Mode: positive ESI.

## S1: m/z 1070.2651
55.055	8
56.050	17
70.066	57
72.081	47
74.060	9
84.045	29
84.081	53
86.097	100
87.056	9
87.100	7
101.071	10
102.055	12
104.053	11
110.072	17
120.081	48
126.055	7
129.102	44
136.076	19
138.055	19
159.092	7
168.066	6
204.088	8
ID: Fragments with one fitting formula: 168.066 C8H10NO3+, 159.092 C10H11N2+, 138.055 C7H8NO2+, 136.076 C8H10NO+, 129.102 C6H13N2O+, 126.055 C6H8NO2+, 120.081 C8H10N+, 110.072 C5H8N3+, 102.055 C4H8NO2+, 101.071 C4H9N2O+, 87.056 C3H7N2O+, 86.097 C5H12N+, 84.081 C5H10N+, 84.045 C4H6NO+, 74.060 C3H8NO+, 72.081 C4H10N+, 70.066 C4H8N+, 56.050 C3H6N+, 55.055 C4H7+. Possible markers: 136.076 (tyrosine immonium), 120.081 (phenylalanine immonium), 110.072 (histidine immonium). No confident formula. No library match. Retention 5.1 min.

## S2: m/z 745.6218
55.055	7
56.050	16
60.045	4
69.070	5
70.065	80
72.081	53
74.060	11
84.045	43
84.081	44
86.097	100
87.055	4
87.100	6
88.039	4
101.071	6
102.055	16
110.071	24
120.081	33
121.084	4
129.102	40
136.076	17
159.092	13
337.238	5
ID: Candidate ion formulas, none certain: C42H86N2O6P+ 0.57. Top candidate: [M+H]+ of C42H85N2O6P. Under C42H86N2O6P+: fragment formulas: 159.092 C10H11N2+, 136.076 C8H10NO+, 129.102 C6H13N2O+, 120.081 C8H10N+, 102.055 C4H8NO2+, 101.071 C4H9N2O+, 88.039 C3H6NO2+, 87.055 C3H7N2O+, 86.097 C5H12N+, 84.081 C5H10N+, 84.045 C4H6NO+, 74.060 C3H8NO+, 72.081 C4H10N+, 70.065 C4H8N+, 69.070 C5H9+, 60.045 C2H6NO+, 56.050 C3H6N+, 55.055 C4H7+. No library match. Retention 4.9 min.

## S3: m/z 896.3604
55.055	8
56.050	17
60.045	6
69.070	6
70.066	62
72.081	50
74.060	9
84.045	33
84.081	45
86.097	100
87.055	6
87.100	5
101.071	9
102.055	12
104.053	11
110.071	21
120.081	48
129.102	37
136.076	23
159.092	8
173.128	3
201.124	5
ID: Fragments with one fitting formula: 159.092 C10H11N2+, 136.076 C8H10NO+, 129.102 C6H13N2O+, 120.081 C8H10N+, 110.071 C5H8N3+, 102.055 C4H8NO2+, 101.071 C4H9N2O+, 87.055 C3H7N2O+, 86.097 C5H12N+, 84.081 C5H10N+, 84.045 C4H6NO+, 74.060 C3H8NO+, 72.081 C4H10N+, 70.066 C4H8N+, 69.070 C5H9+, 60.045 C2H6NO+, 56.050 C3H6N+, 55.055 C4H7+. Possible markers: 136.076 (tyrosine immonium), 120.081 (phenylalanine immonium), 110.071 (histidine immonium). No confident formula. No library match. Retention 5.0 min.
